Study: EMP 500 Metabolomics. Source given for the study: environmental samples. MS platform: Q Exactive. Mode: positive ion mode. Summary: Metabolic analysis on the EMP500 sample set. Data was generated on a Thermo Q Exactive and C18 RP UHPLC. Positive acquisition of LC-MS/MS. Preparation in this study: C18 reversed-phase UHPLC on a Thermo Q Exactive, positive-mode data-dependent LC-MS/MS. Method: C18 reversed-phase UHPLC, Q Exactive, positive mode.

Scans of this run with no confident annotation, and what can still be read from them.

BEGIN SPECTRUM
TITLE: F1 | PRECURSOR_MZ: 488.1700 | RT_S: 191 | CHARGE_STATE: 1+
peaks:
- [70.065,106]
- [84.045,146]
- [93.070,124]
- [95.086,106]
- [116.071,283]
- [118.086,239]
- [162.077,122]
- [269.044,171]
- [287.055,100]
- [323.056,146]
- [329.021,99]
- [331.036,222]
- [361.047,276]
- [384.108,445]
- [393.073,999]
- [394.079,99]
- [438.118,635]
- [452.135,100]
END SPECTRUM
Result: Small ions: 118.086 C5H12NO2+, 116.071 C5H10NO2+, 95.086 C7H11+, 93.070 C7H9+, 84.045 C4H6NO+, 70.065 C4H8N+. Formula: undetermined. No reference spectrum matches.

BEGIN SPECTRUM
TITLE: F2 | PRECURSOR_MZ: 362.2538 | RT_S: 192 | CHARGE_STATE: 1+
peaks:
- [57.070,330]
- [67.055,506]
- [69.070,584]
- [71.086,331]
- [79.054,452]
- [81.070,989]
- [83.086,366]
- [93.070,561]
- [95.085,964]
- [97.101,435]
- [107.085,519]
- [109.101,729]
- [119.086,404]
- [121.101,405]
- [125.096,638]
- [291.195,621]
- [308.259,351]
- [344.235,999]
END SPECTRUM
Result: Small ions: 125.096 C8H13O+, 121.101 C9H13+, 119.086 C9H11+, 109.101 C8H13+, 107.085 C8H11+, 97.101 C7H13+, 95.085 C7H11+, 93.070 C7H9+, 83.086 C6H11+, 81.070 C6H9+, 79.054 C6H7+, 71.086 C5H11+, 69.070 C5H9+, 67.055 C5H7+, 57.070 C4H9+. Formula: undetermined. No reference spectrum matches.

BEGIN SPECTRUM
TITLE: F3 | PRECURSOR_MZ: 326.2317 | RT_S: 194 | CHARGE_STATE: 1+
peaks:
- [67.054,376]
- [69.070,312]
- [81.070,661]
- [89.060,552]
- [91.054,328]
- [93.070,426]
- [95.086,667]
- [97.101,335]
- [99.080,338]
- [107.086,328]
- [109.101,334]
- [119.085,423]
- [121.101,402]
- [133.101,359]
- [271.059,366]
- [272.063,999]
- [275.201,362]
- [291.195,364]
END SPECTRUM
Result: Best ion formula, uncertain: C18H32NO4+. Confidence 0.78.
Peak assignments: 291.195 C18H27O3+ (H2O + NH3 lost); 133.101 C10H13+ (C8H19NO4 lost); 121.101 C9H13+; 119.085 C9H11+; 109.101 C8H13+; 107.086 C8H11+; 99.080 C6H11O+; 97.101 C7H13+; 95.086 C7H11+; 93.070 C7H9+; 91.054 C7H7+; 81.070 C6H9+; 69.070 C5H9+; 67.054 C5H7+

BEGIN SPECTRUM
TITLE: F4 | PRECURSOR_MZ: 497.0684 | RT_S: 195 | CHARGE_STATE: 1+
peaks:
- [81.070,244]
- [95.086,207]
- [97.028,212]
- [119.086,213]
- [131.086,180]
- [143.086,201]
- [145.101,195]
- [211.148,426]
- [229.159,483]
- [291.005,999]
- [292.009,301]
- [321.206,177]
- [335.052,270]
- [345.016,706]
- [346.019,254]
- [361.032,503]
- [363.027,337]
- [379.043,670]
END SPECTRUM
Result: Best ion formula, uncertain: C22H18NaO12+. Confidence 0.82.
Peak assignments: 379.043 C18H12NaO8+ (C4H6O4 lost); 335.052 C17H12NaO6+ (C5H6O6 lost); 145.101 C11H13+; 143.086 C11H11+; 131.086 C10H11+; 119.086 C9H11+; 97.028 C5H5O2+; 95.086 C7H11+; 81.070 C6H9+

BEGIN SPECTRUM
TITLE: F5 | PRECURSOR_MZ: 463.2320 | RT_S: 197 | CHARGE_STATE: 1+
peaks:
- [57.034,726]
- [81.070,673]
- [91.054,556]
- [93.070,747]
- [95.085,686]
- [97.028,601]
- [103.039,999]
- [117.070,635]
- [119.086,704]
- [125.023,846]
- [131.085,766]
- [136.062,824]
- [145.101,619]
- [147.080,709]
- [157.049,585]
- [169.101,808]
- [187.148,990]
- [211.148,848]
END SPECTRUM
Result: Best ion formula, uncertain: C25H35O8+. Confidence 0.81.
Peak assignments: 211.148 C16H19+; 187.148 C14H19+; 169.101 C13H13+; 157.049 C7H9O4+; 147.080 C10H11O+; 145.101 C11H13+; 131.085 C10H11+; 125.023 C6H5O3+; 119.086 C9H11+; 117.070 C9H9+; 103.039 C4H7O3+; 97.028 C5H5O2+; 95.085 C7H11+; 93.070 C7H9+; 91.054 C7H7+; 81.070 C6H9+; 57.034 C3H5O+

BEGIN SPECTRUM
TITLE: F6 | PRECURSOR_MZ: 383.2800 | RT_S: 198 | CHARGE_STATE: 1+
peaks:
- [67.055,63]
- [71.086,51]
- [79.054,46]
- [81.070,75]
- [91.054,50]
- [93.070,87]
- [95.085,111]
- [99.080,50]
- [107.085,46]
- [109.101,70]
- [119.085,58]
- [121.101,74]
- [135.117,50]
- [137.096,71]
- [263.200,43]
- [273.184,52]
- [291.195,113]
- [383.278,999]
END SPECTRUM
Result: Ion C22H39O5+, likely [M+H]+ of C22H38O5; structure open. Confidence 0.73.
Peak assignments: 383.278 precursor; 263.200 C17H27O2+ (C5H12O3 lost); 137.096 C9H13O+; 135.117 C10H15+; 121.101 C9H13+; 119.085 C9H11+; 109.101 C8H13+; 107.085 C8H11+; 99.080 C6H11O+; 95.085 C7H11+; 93.070 C7H9+; 91.054 C7H7+; 81.070 C6H9+; 79.054 C6H7+; 71.086 C5H11+; 67.055 C5H7+

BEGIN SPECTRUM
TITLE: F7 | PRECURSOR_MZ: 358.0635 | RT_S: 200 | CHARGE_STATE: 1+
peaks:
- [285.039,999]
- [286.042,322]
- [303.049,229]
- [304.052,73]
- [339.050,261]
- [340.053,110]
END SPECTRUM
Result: Best ion formula, uncertain: C18H13O8+. The selected precursor is its M+1 isotope peak. Confidence 0.67.

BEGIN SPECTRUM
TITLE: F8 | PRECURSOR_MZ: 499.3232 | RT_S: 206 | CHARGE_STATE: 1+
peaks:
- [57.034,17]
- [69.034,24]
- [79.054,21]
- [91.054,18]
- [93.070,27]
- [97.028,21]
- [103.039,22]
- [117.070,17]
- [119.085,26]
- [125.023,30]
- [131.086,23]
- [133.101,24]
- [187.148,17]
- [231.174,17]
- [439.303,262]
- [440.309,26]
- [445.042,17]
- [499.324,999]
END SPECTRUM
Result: Ion C25H48NaO8+, likely [M+Na]+ of C25H48O8; structure open. This scan alone may not settle the call. Confidence 0.89.
Ranked candidates for C25H48O8 [M+Na]+: Tetrasclerol A, CCCCCCCCC(O)C(O)CCC(O)C(O)CCCC(CCCCC(=O)O)OC(C)=O: 20%; other: 80%
Peak assignments: 499.324 precursor; 439.303 C23H44NaO6+ (C2H4O2 lost); 231.174 C16H23O+; 187.148 C14H19+; 133.101 C10H13+; 131.086 C10H11+; 125.023 C6H5O3+; 119.085 C9H11+; 117.070 C9H9+; 103.039 C4H7O3+; 97.028 C5H5O2+; 93.070 C7H9+; 91.054 C7H7+; 79.054 C6H7+; 69.034 C4H5O+; 57.034 C3H5O+
